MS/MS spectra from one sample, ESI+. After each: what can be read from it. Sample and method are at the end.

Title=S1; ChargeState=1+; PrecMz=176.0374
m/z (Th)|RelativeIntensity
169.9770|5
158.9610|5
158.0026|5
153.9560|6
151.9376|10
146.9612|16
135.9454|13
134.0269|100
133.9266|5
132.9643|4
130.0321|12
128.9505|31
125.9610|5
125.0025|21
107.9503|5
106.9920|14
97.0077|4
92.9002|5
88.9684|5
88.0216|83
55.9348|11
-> [M+H]+ of C6H9NO3S; best candidate, uncertain: CC(=O)N1CSCC1C(=O)O. Likely class: Carboxylic acids and derivatives. Estimated probability 0.68. RT = 2.0 min.
Fragment ions: 134.0269 C4H8NO2S+ (loss of C2H2O); 130.0321 C5H8NOS+ (loss of CH2O2); 88.9684 C2HO2S+ (loss of C4H9NO); 88.0216 C3H6NS+ (loss of C3H4O3)
Candidates for C6H9NO3S [M+H]+, with the chance of each: CC(=O)N1CSCC1C(=O)O: 0.68; N-Acetyl-thiaproline, CC(=O)N1CCSC1C(=O)O: 0.07; something else: 0.25

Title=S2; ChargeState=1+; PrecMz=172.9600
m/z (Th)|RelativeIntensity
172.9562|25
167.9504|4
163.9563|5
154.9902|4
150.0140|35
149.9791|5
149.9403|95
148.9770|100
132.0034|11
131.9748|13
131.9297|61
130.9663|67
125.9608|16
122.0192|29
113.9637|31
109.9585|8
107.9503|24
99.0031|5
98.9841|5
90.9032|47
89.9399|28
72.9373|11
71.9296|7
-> Likely inorganic or metal-containing ion. Estimated probability 0.80. RT = 2.0 min

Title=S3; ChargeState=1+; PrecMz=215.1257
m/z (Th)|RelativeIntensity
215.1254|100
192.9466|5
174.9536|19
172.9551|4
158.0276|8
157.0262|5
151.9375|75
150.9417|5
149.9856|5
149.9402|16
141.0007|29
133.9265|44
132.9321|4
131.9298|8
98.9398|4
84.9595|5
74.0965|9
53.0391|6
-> Fragments with one fitting formula: 74.0965 C4H12N+. No confident formula. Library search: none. RT = 2.0 min

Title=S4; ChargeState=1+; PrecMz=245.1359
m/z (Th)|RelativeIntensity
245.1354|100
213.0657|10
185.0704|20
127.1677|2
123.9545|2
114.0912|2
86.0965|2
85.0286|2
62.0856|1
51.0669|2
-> Ion formula C10H22NaO5+; adduct and structure open. This ion alone may not settle the call. RT = 2.0 min

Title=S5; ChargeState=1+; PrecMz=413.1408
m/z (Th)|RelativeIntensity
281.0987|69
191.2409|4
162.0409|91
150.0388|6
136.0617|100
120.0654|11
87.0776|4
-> [M+H]+ of C15H20N6O8, probably N6-Threonylcarbamoyladenosine, CC(O)C(NC(=O)Nc1ncnc2c1ncn2C1OC(CO)C(O)C1O)C(=O)O. Likely class: Purine nucleosides. Estimated probability 0.76. RT = 2.0 min.
Fragment ions: 281.0987 C10H13N6O4+ (*n1cnc2c(NC(=O)NC(C(=O)O)C(C)O)ncnc21); 162.0409 C6H4N5O+; 150.0388 C4H8NO5+; 136.0617 C5H6N5+ protonated adenine; 120.0654 C4H10NO3+ (*NC(C(=O)O)C(C)O)
Candidates for C15H20N6O8 [M+H]+, with the chance of each: N6-Threonylcarbamoyladenosine, CC(O)C(NC(=O)Nc1ncnc2c1ncn2C1OC(CO)C(O)C1O)C(=O)O: 0.76; something else: 0.24

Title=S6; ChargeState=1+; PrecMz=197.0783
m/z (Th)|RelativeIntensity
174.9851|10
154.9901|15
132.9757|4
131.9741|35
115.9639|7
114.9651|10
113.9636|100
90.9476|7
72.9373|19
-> Likely inorganic or metal-containing ion. Estimated probability 0.80. RT = 2.0 min

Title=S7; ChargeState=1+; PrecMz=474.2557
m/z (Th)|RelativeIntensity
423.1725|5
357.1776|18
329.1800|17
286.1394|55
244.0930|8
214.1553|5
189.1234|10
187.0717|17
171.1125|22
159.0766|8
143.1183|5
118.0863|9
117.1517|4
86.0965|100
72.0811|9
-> Tentatively CC(C)CC(N)C(=O)NC(C)C(=O)NCC(=O)NC(CC(=O)O)C(=O)NC(C(=O)O)C(C)C or a related isomer (C20H35N5O8, [M+H]+). Likely class: Polypeptides. Estimated probability 0.51. RT = 2.0 min.
Fragment ions: 357.1776 C15H25N4O6+; 286.1394 C12H20N3O5+; 244.0930 C9H14N3O5+; 214.1553 C10H20N3O2+; 189.1234 C8H17N2O3+; 187.0717 C7H11N2O4+; 171.1125 C8H15N2O2+; 159.0766 C6H11N2O3+; 143.1183 C7H15N2O+; 118.0863 C5H12NO2+; 86.0965 C5H12N+; 72.0811 C4H10N+

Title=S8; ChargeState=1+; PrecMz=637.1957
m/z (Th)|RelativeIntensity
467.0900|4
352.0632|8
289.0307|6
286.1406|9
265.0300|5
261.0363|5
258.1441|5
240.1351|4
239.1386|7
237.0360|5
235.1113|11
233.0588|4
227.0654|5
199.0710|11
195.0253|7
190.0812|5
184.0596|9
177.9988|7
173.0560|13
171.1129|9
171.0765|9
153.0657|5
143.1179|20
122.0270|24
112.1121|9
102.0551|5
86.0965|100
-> Likely formula C23H36N6O11S2 ([M+H]+, ion C23H37N6O11S2+). Estimated probability 0.79. RT = 2.0 min.
Fragment ions: 467.0900 C15H23N4O9S2+; 258.1441 C11H20N3O4+; 240.1351 C11H18N3O3+; 239.1386 C12H19N2O3+; 227.0654 C9H11N2O5+; 199.0710 C8H11N2O4+; 184.0596 C8H10NO4+; 171.1129 C8H15N2O2+; 171.0765 C7H11N2O3+; 153.0657 C7H9N2O2+; 143.1179 C7H15N2O+; 122.0270 C3H8NO2S+; 112.1121 C7H14N+; 102.0551 C4H8NO2+; 86.0965 C5H12N+

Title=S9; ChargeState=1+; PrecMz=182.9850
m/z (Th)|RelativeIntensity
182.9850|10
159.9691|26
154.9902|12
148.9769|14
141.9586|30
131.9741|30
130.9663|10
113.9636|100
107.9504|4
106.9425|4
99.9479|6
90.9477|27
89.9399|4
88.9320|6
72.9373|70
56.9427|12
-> Likely inorganic or metal-containing ion. Estimated probability 0.80. RT = 2.1 min

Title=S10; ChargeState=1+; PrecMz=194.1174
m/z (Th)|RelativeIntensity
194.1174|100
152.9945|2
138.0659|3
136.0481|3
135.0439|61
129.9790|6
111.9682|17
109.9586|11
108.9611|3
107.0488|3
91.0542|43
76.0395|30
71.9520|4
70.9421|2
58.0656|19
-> Ion formula C11H16NO2+; adduct and structure open. This scan alone may not settle the call. Estimated probability 0.97. RT = 2.1 min.
Fragment ions: 194.1174 C11H16NO2+ precursor; 135.0439 C8H7O2+ (loss of C3H9N); 107.0488 C7H7O+ (loss of C4H9NO); 91.0542 C7H7+; 76.0395 C2H6NO2+; 58.0656 C3H8N+

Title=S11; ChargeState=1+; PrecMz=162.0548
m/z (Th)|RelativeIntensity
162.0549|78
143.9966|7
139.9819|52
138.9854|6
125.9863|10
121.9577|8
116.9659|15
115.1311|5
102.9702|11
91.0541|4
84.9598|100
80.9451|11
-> Reads as magnesium adduct ion (MgC3H12N3OS+). Estimated probability 0.56. RT = 2.1 min

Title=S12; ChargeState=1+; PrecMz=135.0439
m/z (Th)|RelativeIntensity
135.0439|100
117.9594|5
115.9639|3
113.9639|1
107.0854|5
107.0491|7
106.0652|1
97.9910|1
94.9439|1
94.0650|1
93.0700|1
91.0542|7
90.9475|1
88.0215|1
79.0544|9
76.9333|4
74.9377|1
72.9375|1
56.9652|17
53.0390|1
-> Ion formula C8H7O2+; adduct and structure open. This scan alone may not settle the call. RT = 2.1 min

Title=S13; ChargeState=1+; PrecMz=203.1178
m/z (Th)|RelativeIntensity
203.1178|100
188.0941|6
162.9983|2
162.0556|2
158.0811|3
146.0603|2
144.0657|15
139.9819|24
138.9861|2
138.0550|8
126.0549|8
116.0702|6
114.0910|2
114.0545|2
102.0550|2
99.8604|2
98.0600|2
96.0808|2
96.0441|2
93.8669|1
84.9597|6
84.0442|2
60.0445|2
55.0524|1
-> Fragments with one fitting formula: 98.0600 C5H8NO+, 96.0808 C6H10N+, 84.0442 C4H6NO+. No confident formula. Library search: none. RT = 2.2 min

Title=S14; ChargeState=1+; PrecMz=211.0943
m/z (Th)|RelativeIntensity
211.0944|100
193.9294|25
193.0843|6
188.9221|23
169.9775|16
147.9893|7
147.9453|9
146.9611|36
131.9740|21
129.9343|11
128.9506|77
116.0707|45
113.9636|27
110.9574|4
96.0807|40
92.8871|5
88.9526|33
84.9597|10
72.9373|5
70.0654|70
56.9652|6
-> Likely inorganic or metal-containing ion. This scan alone may not settle the call. Estimated probability 0.78. RT = 2.2 min

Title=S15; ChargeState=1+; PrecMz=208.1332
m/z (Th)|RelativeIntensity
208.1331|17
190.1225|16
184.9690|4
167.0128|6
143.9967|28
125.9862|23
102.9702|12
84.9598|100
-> Best ion formula, uncertain: C12H18NO2+. This ion alone may not settle the call. Much of the strong signal is not assigned to this ion. RT = 2.2 min

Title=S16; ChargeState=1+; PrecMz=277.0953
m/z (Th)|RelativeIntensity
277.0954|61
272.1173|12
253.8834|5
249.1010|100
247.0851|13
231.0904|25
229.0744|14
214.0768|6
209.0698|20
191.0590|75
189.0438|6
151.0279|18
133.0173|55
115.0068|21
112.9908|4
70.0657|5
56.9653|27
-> Reads as calcium adduct ion (CaC10H21O6+). Estimated probability 0.94. RT = 2.2 min

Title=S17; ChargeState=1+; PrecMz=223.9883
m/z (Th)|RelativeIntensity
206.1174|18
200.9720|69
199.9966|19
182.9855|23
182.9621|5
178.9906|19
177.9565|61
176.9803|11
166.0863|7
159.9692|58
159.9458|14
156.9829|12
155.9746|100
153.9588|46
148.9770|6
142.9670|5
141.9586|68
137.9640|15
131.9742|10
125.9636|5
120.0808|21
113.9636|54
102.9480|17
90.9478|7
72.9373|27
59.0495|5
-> Likely inorganic or metal-containing ion. Estimated probability 0.80. RT = 2.2 min

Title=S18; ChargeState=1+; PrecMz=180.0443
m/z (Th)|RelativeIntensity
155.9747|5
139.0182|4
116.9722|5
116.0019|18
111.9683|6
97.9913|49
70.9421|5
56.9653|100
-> Reads as calcium adduct ion (CaC6H10N3O+). Estimated probability 0.94. RT = 2.2 min

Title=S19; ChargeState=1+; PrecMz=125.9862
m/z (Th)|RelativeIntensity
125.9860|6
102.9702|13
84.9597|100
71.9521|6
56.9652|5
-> Reads as calcium adduct ion (CaC3H4NO2+). Estimated probability 0.65. RT = 2.2 min

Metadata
Sample origin: Mus musculus
Instrument: Q Exactive
Preparation in this study: Serum extracted with methanol-water (4:1), with sulfonamide internal standards; reverse-phase C18 LC, Q Exactive, positive electrospray.
Study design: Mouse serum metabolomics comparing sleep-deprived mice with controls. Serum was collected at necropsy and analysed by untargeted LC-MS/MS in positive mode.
This injection: strain: C57BL/6N; method: C18 reverse phase, positive mode, Q Exactive; treatment: control (no sleep deprivation); material: serum; health: healthy; extract: methanol-water (4:1)
Study: ONR Primary - plasma
